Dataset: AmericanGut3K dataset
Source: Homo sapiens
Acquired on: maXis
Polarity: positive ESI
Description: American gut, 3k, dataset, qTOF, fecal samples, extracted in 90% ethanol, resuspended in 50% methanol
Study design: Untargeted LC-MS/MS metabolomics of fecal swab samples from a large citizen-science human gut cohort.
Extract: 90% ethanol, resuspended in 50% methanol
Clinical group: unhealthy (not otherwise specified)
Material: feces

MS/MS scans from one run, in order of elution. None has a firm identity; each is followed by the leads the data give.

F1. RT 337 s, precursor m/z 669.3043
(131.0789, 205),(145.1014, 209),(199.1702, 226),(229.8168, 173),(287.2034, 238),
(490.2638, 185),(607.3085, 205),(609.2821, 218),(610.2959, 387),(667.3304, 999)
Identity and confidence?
Tentative composition C31H50NaO14+. A better scan would help confirm this.

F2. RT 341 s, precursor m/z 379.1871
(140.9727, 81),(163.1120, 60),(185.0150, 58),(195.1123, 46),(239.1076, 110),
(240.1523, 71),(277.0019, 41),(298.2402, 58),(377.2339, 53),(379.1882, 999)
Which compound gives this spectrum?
Tentative composition C22H28NaO4+.

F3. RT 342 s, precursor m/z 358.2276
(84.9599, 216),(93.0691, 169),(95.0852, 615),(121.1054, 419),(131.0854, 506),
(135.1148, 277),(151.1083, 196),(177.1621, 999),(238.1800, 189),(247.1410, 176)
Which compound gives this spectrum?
Tentative composition C24H28N3+.

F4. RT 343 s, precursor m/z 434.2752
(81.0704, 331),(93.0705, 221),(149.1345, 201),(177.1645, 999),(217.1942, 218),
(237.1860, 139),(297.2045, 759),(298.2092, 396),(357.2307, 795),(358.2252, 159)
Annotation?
C21H40NO8+; most likely C21H36O8 as [M+NH4]+. No structure assigned. A better scan would help confirm this. Confidence 0.92.
Possible structures for C21H36O8 [M+NH4]+ (probability): [7-acetyloxy-4,4-bis(3-acetyloxypropyl)heptyl] acetate, CC(=O)OCCCC(CCCOC(C)=O)(CCCOC(C)=O)CCCOC(C)=O (18%) | [(2S,3S,4R)-2,3,4-triacetyloxytridecyl] acetate, CCCCCCCCCC(OC(C)=O)C(OC(C)=O)C(COC(C)=O)OC(C)=O (3%) | none of these (79%)
Fragment ions: 81.0704 C6H9+ | 93.0705 C7H9+ | 177.1645 C13H21+ | 217.1942 C16H25+ | 297.2045 C17H29O4+

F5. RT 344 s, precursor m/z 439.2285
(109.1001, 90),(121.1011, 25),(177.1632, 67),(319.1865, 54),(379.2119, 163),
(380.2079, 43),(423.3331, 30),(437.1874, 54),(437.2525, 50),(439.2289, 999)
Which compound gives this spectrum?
Tentative composition C21H36NaO8+. A better scan would help confirm this. Confidence 0.80.
Fragment ions: 109.1001 C8H13+ | 121.1011 C9H13+ | 177.1632 C13H21+ | 319.1865 C17H28NaO4+ | 379.2119 C21H31O6+ (loss of H5NaO2) | 439.2289 C21H36NaO8+ (precursor)

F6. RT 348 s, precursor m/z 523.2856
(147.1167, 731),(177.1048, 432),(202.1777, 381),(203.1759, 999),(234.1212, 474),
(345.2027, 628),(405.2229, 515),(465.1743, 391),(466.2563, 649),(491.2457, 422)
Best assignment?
Tentative composition C26H44NaO9+. A better scan would help confirm this.

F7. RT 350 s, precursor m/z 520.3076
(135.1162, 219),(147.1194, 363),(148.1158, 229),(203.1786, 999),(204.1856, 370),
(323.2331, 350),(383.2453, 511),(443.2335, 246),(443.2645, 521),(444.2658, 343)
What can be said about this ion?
Tentative composition C25H46NO10+. A better scan would help confirm this.

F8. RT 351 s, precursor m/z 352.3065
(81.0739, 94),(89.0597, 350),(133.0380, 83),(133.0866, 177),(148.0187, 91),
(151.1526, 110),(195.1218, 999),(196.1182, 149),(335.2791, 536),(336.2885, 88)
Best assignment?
Tentative composition C18H42NO5+. A better scan would help confirm this. Confidence 0.73.
Possible structures for C18H38O5 [M+NH4]+ (probability): 2-[2-[2-(2-decoxyethoxy)ethoxy]ethoxy]ethanol, CCCCCCCCCCOCCOCCOCCOCCO (27%) | none of these (73%)
Fragment ions: 195.1218 C8H19O5+ | 196.1182 C7H18NO5+ | 335.2791 C18H39O5+ (loss of NH3)

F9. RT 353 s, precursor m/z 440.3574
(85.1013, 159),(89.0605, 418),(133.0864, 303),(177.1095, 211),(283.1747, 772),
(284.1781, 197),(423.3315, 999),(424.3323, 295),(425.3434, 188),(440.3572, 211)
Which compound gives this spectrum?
[M+NH4]+ of C22H46O7; a weak lead is CCCCCCCCCCOCCOCCOCCOCCOCCOCCO or something close to it. Confidence 0.58.
Possible structures for C22H46O7 [M+NH4]+ (probability): CCCCCCCCCCOCCOCCOCCOCCOCCOCCO (58%) | CC(C)CCCCCCCOCCOCCOCCOCCOCCOCCO (5%) | CCCCCC(CCC)COCCOCCOCCOCCOCCOCCO (3%) | none of these (34%)
Fragment ions: 85.1013 C6H13+ | 89.0605 C4H9O2+ | 133.0864 C6H13O3+ | 283.1747 C12H27O7+ | 423.3315 C22H47O7+ (loss of NH3) | 440.3572 C22H50NO7+ (precursor)

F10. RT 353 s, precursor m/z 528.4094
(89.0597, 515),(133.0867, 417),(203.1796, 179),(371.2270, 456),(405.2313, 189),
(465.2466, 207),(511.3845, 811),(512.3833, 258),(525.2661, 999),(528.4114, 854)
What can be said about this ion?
C26H58NO9+; most likely C26H54O9 as [M+NH4]+. No structure assigned. Likely class: Organooxygen compounds. Confidence 0.94.
Possible structures for C26H54O9 [M+NH4]+ (probability): CCCCCCCCCCOCCOCCOCCOCCOCCOCCOCCOCCO (45%) | CC(C)CCCCCCCOCCOCCOCCOCCOCCOCCOCCOCCO (5%) | CCCCCC(CCC)COCCOCCOCCOCCOCCOCCOCCOCCO (4%) | none of these (46%)
Fragment ions: 89.0597 C4H9O2+ | 133.0867 C6H13O3+ | 203.1796 C15H23+ | 371.2270 C16H35O9+ | 511.3845 C26H55O9+ (loss of NH3) | 528.4114 C26H58NO9+ (precursor)

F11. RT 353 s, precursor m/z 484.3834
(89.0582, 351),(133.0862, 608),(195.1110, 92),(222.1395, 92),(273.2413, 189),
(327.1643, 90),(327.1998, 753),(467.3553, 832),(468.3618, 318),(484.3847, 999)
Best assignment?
Tentative composition C24H54NO8+. A better scan would help confirm this. Confidence 0.70.
Possible structures for C24H50O8 [M+NH4]+ (probability): CCCCCCCCCCOCCOCCOCCOCCOCCOCCOCCO (24%) | none of these (76%)
Fragment ions: 133.0862 C6H13O3+ | 327.1998 C14H31O8+ | 467.3553 C24H51O8+ (loss of NH3) | 484.3847 C24H54NO8+ (precursor)

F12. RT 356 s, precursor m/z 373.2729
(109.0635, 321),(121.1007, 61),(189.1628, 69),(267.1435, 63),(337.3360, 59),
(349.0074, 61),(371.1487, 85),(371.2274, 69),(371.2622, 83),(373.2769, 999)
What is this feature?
Low-mass fragments fit 121.1007 C9H13+.

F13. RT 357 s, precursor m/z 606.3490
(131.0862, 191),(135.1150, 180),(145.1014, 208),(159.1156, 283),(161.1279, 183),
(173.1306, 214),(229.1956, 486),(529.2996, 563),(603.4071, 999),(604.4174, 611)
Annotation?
Tentative composition C29H52NO12+. A better scan would help confirm this.

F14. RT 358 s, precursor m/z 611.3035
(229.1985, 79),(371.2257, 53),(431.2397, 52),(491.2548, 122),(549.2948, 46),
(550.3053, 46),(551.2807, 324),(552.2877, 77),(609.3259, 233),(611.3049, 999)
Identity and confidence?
Tentative composition C29H48NaO12+. A better scan would help confirm this.

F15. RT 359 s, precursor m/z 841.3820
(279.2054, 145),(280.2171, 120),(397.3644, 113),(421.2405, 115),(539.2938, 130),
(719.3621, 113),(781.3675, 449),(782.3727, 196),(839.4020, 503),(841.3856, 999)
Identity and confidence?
Tentative composition C41H54N8NaO10+. A better scan would help confirm this. Confidence 0.78.

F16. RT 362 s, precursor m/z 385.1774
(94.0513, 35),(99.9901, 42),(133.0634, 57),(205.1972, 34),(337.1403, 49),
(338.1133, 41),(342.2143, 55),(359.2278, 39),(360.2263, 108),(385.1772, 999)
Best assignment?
Tentative composition C21H25N2O5+. A better scan would help confirm this.

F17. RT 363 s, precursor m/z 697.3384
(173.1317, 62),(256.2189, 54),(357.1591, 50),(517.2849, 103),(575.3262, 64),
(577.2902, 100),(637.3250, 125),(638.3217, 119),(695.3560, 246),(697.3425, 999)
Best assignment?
Tentative composition C33H54NaO14+. A better scan would help confirm this.

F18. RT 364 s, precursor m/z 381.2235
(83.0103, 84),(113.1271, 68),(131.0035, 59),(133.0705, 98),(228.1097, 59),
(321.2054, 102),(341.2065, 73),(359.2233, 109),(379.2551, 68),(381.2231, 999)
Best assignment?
Tentative composition C19H34NaO6+. A better scan would help confirm this.

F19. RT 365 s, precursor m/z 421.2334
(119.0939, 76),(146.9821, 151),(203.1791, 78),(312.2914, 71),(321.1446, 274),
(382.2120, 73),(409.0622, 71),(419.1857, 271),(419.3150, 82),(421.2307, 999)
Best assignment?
[M+Na]+ of C18H39O7P; best candidate, uncertain: Tri(butoxyethyl)phosphate, CCCCOCCOP(=O)(OCCOCCCC)OCCOCCCC.

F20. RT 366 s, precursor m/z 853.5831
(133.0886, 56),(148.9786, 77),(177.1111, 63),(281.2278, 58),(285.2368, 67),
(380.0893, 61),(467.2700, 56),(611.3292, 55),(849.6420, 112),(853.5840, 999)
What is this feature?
Tentative composition C42H86NaO15+. Another ion of the same compound would help confirm this.

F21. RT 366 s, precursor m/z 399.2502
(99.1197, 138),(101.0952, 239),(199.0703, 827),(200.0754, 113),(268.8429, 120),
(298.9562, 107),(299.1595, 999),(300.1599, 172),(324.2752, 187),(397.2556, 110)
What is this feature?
[M+H]+ of C18H39O7P; probably Tri(butoxyethyl)phosphate, CCCCOCCOP(=O)(OCCOCCCC)OCCOCCCC or a near isomer. Much of the strong signal is not assigned to this ion.

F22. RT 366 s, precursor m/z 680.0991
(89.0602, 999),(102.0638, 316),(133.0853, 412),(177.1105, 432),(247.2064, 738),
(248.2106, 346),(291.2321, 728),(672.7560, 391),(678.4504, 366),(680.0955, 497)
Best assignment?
Low-mass fragments fit 89.0602 C4H9O2+.

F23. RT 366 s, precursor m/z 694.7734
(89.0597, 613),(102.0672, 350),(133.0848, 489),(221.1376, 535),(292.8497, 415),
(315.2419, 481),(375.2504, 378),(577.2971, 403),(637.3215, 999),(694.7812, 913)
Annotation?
Low-mass fragments fit 89.0597 C4H9O2+.

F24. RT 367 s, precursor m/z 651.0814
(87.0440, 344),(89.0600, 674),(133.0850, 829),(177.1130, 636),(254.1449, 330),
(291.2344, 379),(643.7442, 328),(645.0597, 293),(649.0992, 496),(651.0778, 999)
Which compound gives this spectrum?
Low-mass fragments fit 89.0600 C4H9O2+, 87.0440 C4H7O2+.

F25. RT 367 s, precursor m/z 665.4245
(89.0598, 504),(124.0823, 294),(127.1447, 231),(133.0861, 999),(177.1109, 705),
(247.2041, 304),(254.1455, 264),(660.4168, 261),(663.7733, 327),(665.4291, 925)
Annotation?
Low-mass fragments fit 133.0861 C6H13O3+, 89.0598 C4H9O2+.

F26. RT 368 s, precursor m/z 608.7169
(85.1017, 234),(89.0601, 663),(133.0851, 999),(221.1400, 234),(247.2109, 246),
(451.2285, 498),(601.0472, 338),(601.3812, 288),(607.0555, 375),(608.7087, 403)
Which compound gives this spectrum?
Low-mass fragments fit 89.0601 C4H9O2+, 85.1017 C6H13+.

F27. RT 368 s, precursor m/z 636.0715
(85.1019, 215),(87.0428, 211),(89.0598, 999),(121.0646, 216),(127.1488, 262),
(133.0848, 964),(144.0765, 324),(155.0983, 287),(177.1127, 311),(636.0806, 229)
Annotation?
Low-mass fragments fit 127.1488 C9H19+, 89.0598 C4H9O2+, 87.0428 C4H7O2+, 85.1019 C6H13+.

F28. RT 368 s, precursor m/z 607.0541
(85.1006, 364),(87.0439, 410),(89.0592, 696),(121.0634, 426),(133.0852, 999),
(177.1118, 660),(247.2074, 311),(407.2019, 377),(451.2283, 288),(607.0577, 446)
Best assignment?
Low-mass fragments fit 89.0592 C4H9O2+, 87.0439 C4H7O2+, 85.1006 C6H13+.

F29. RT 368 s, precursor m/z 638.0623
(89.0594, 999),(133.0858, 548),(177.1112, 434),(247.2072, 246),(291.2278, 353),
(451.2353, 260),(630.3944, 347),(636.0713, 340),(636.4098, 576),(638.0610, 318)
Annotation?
Low-mass fragments fit 89.0594 C4H9O2+.

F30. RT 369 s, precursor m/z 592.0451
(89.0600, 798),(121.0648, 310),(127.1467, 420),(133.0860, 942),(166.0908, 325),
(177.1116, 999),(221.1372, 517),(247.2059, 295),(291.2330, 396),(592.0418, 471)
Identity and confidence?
Low-mass fragments fit 133.0860 C6H13O3+, 121.0648 C8H9O+, 89.0600 C4H9O2+.
